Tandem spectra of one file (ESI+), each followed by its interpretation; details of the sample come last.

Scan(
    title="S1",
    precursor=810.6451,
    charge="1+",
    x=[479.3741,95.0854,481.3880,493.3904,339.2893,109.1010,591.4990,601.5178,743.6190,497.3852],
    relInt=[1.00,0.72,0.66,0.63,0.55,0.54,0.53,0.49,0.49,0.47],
    ion=["C29H51O5+","C7H11+","C29H53O5+","C30H53O5+","C21H39O3+","C8H13+","C37H67O5+","C39H69O4+","","C29H53O6+"]
)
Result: Ion formula probably C47H88NO9+. This scan alone may not settle the call. RT 6.5 min. CE 35.

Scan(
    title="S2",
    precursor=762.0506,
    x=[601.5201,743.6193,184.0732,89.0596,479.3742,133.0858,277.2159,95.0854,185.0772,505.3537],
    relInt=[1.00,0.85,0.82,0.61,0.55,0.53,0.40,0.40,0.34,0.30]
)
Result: Low-mass fragments fit 95.0854 C7H11+, 89.0596 C4H9O2+. Often a marker: 89.0596 (polyethylene glycol unit); isomers are possible. No confident formula. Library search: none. The spectrum may be mixed. RT 6.6 min. CE 35.

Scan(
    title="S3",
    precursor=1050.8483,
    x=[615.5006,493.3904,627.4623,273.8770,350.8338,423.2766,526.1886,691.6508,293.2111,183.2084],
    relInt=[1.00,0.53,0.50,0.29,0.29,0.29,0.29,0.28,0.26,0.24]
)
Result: No confident formula. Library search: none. RT 6.6 min. CE 35.

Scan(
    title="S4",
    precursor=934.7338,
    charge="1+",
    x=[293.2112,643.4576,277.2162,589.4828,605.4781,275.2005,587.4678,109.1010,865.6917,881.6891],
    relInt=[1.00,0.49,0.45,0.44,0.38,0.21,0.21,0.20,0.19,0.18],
    ion=["C18H29O3+","","C18H29O2+","C37H65O5+","C37H65O6+","C18H27O2+","C37H63O5+","C8H13+","","C55H93O8+ (loss of 2 H2O + NH3)"]
)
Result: Ion formula probably C55H100NO10+. RT 6.6 min. CE 35.

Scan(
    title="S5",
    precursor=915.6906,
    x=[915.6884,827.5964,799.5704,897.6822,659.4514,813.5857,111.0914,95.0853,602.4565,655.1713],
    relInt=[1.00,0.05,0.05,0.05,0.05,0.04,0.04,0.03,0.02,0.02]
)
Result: Mass differences fit H2O to 897.6822. Low-mass fragments fit 111.0914 C6H11N2+, 95.0853 C7H11+. No confident formula. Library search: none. RT 6.6 min. CE 35.

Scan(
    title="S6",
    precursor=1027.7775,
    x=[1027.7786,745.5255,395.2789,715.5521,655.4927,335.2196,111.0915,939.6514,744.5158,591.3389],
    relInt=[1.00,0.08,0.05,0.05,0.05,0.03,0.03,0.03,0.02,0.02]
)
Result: Low-mass fragments fit 111.0915 C6H11N2+. No confident formula. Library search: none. RT 6.6 min. CE 35.

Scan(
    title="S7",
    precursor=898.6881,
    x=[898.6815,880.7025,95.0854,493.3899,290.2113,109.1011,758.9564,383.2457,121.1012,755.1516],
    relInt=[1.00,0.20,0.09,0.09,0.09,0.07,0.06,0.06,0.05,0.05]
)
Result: Low-mass fragments fit 109.1011 C8H13+, 95.0854 C7H11+. No confident formula. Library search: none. RT 6.6 min. CE 35.

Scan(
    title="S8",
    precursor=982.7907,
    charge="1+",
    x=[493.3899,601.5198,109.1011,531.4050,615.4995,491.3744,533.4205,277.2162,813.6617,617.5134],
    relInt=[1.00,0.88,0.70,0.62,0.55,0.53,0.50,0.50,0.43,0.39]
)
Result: Low-mass fragments fit 109.1011 C8H13+. No confident formula. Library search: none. RT 6.7 min. CE 35.

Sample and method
Organism or sample type: Homo sapiens
MS platform: Obitrap ID-X Tribrid
Study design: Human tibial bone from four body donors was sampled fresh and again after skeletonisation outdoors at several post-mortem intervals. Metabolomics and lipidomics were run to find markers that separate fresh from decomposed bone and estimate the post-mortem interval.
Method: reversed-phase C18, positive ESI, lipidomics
Material: tibial bone
Decomposition stage: Fresh
Time: 2-10 days (fresh, pre-placement)
Clinical group: deceased body donor
Dataset: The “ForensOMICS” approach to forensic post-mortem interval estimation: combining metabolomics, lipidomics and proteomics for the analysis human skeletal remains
